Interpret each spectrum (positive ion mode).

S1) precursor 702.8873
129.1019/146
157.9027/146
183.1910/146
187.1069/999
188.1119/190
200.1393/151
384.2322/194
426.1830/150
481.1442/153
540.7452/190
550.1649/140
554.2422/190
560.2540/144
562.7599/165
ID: No confident match or formula. Observed at 257 s.

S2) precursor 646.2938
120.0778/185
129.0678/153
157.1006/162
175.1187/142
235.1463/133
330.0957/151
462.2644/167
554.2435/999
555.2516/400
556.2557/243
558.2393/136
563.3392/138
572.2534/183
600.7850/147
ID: Low-mass fragments fit 157.1006 C12H13+. Observed at 290 s.

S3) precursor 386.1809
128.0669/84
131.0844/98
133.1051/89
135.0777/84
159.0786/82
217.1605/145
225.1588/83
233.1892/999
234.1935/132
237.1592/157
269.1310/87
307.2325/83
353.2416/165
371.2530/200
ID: Best ion formula, uncertain: C18H28NO8+. Observed at 328 s.

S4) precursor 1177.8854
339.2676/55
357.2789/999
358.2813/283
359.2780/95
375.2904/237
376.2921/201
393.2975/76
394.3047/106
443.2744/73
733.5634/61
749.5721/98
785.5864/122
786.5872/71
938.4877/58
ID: Fragment formulas: 359.2780 C20H39O5+, 357.2789 C24H37O2+. Best ion formula, uncertain: C71H122N2O9P+. Observed at 379 s.

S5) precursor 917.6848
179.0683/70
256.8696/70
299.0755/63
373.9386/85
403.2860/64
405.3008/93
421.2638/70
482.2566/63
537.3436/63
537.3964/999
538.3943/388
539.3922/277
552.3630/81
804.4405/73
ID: Main product ions: 539.3922 C31H55O7+, 537.3964 C35H53O4+. Best ion formula, uncertain: C58H93O8+. Observed at 498 s.

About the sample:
Source: Mus musculus
MS platform: maXis
Study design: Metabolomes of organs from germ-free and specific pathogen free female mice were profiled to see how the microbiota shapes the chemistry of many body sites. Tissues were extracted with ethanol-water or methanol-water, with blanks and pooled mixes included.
Sex: female
Health: healthy
Genotype: specific pathogen free
Method: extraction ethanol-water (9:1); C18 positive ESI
Extract: ethanol-water (9:1)
Project: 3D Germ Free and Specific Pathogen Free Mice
Keywords: mouse
MassIVE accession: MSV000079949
